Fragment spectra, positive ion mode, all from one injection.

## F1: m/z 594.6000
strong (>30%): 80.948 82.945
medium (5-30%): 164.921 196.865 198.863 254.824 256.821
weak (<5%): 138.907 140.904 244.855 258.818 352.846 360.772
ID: Likely inorganic or metal-containing ion. RT 0.3 min.

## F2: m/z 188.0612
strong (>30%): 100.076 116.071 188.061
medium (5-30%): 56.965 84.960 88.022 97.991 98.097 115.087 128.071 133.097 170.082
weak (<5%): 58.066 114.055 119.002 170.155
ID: Fragments with one fitting formula: 128.071 C6H10NO2+, 116.071 C5H10NO2+, 115.087 C5H11N2O+, 114.055 C5H8NO2+. No confident formula. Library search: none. RT 0.4 min.

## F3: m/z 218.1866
strong (>30%): 99.092 [C5H11N2+] 100.076 [C5H10NO+] 117.102 [C5H13N2O+] 173.129 [C8H17N2O2+ (C2H7N lost)]
medium (5-30%): 155.118 [C8H15N2O+ (C2H9NO lost)] 172.943 190.954 195.959
weak (<5%): 56.965 57.034 101.079 154.932 174.133 191.060 213.970
ID: C10H24N3O2+; most likely C10H20N2O2 as [M+NH4]+. No structure assigned. RT 0.7 min.

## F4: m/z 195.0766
strong (>30%): 89.060 135.044 [C8H7O2+ (CH4N2O lost)] 165.018 178.050 [C9H8NO3+ (NH3 lost)] 195.077 [C9H11N2O3+ (precursor)]
medium (5-30%): 58.066 [C3H8N+] 121.029 [C7H5O2+ (C2H6N2O lost)] 122.060 [C7H8NO+ (C2H3NO2 lost)] 133.086 136.048 150.055 [C8H8NO2+ (CH3NO lost)] 160.039 [C9H6NO2+ (H2O + NH3 lost)] 164.034 [C8H6NO3+ (CH5N lost)]
weak (<5%): 107.049 [C7H7O+ (C2H4N2O2 lost)] 166.022 172.943 179.054 190.953
ID: C9H11N2O3+; most likely C9H10N2O3 as [M+H]+. No structure assigned. RT 1.4 min.

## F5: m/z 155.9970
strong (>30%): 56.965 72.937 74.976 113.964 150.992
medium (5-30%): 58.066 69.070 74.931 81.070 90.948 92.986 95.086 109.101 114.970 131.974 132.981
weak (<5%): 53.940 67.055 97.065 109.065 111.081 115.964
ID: No confident formula. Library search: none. RT 1.6 min.

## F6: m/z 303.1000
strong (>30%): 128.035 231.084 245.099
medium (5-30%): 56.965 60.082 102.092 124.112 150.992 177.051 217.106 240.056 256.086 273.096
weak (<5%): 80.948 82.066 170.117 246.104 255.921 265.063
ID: Fragments with one fitting formula: 128.035 C5H6NO3+, 124.112 C8H14N+, 102.092 C5H12NO+, 60.082 C3H10N+. No confident formula. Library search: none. RT 1.6 min.

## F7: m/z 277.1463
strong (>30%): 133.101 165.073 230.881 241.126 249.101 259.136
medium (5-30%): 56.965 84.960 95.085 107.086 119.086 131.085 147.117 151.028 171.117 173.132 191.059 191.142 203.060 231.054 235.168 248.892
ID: Neutral losses: H2O to 259.136, 2 H2O to 241.126. Formula candidates: C13H25O4S+, score 0.76. Top candidate: [M+H]+ of C13H24O4S. Assuming C13H25O4S+: peaks explained: 259.136 C13H23O3S+, 241.126 C13H21O2S+, 191.142 C13H19O+, 173.132 C13H17+, 171.117 C13H15+, 165.073 C10H13S+, 147.117 C11H15+, 133.101 C10H13+, 131.085 C10H11+, 119.086 C9H11+, 107.086 C8H11+, 95.085 C7H11+. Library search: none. RT 1.7 min.

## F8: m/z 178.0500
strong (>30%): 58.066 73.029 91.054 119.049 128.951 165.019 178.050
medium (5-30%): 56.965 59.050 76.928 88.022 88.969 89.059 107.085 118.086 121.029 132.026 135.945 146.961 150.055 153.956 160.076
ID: Ion formula probably C9H8NO3+. May be an in-source fragment. RT 1.8 min.

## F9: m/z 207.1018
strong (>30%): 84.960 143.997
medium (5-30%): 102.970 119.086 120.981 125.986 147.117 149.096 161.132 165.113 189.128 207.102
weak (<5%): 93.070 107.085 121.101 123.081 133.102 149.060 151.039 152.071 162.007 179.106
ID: Reads as calcium adduct ion (CaC6H19N2O3+). RT 2.6 min.

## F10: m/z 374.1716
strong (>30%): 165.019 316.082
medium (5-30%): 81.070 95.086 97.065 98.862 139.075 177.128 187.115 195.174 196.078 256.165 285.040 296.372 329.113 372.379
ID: Neutral losses: C2H7N to 329.113. Fragments with one fitting formula: 97.065 C6H9O+, 95.086 C7H11+, 81.070 C6H9+. No confident formula. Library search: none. RT 2.7 min.

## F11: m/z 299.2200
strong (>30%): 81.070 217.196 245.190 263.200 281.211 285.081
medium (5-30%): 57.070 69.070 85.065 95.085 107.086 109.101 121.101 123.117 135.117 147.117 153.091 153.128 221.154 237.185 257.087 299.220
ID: Fragments with one fitting formula: 153.128 C10H17O+, 135.117 C10H15+, 123.117 C9H15+, 121.101 C9H13+, 109.101 C8H13+, 107.086 C8H11+, 95.085 C7H11+, 85.065 C5H9O+, 81.070 C6H9+, 69.070 C5H9+, 57.070 C4H9+. No confident formula. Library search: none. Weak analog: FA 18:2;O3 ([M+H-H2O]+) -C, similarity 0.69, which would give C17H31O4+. RT 3.1 min.

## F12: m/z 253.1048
strong (>30%): 57.070 [C4H9+] 179.107 [C11H15O2+ (H3NaO3 lost)] 181.086 [C10H13O3+ (CH5NaO2 lost)] 198.113 253.105 [C11H18NaO5+ (precursor)]
medium (5-30%): 69.070 [C5H9+] 81.070 [C6H9+] 83.086 [C6H11+] 95.086 [C7H11+] 107.086 [C8H11+] 109.101 [C8H13+] 119.086 [C9H11+] 121.101 [C9H13+] 125.096 [C8H13O+] 153.091 [C9H13O2+] 167.143 179.071 [C10H11O3+ (CH7NaO2 lost)] 197.081 [C10H13O4+ (CH5NaO lost)] 217.160 235.096 235.169 237.148
ID: Ion formula probably C11H18NaO5+. Another ion of the same compound would help confirm this. RT 3.1 min.

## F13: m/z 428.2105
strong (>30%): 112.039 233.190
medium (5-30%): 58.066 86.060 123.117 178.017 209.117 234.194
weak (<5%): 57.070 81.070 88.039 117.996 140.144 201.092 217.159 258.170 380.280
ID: Formula candidates: C21H34NO6S+, score 0.80. Assuming C21H34NO6S+: assigned ions: 233.190 C16H25O+, 209.117 C12H17O3+, 178.017 C5H8NO4S+, 123.117 C9H15+, 112.039 C5H6NO2+, 86.060 C4H8NO+, 58.066 C3H8N+, 57.070 C4H9+. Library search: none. RT 3.2 min.

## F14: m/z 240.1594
strong (>30%): 121.101 [C9H13+] 181.123 [C11H17O2+ (C2H5NO lost)]
medium (5-30%): 57.070 [C4H9+] 81.070 [C6H9+] 83.086 [C6H11+] 89.060 93.070 [C7H9+] 95.086 [C7H11+] 107.086 [C8H11+] 109.101 [C8H13+] 111.044 [C6H7O2+] 123.117 [C9H15+] 135.117 [C10H15+] 137.096 [C9H13O+] 149.096 [C10H13O+ (C3H9NO2 lost)] 167.107 [C10H15O2+ (C3H7NO lost)] 179.107 [C11H15O2+ (C2H7NO lost)] 185.081 195.102 [C11H15O3+ (C2H7N lost)]
weak (<5%): 69.070 [C5H9+] 105.070 [C8H9+] 177.091 [C11H13O2+ (C2H9NO lost)]
ID: C13H22NO3+; most likely C13H18O3 as [M+NH4]+. No structure assigned. RT 3.2 min.

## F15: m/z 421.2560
strong (>30%): 421.257 [C22H38NaO6+ (precursor)]
medium (5-30%): 173.079 [C6H14NaO4+]
weak (<5%): 57.070 [C4H9+] 64.957 74.097 84.960 95.086 97.065 121.102 210.891 253.959 307.158 313.095 351.149 352.153 369.158 370.160 416.707
ID: Ion formula probably C22H38NaO6+. RT 3.6 min.
Possible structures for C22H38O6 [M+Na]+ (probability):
  CC(C)(C)C(O)C(C)(C)c1ccc(OCCOCCOCCOCCO)cc1 (in silico) 0.11
  other 0.89

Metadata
Source given for the study: environmental samples
Instrument: Q Exactive
Preparation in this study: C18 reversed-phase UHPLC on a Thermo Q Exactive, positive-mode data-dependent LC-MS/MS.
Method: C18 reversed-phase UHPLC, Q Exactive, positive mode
Project: EMP 500 Metabolomics
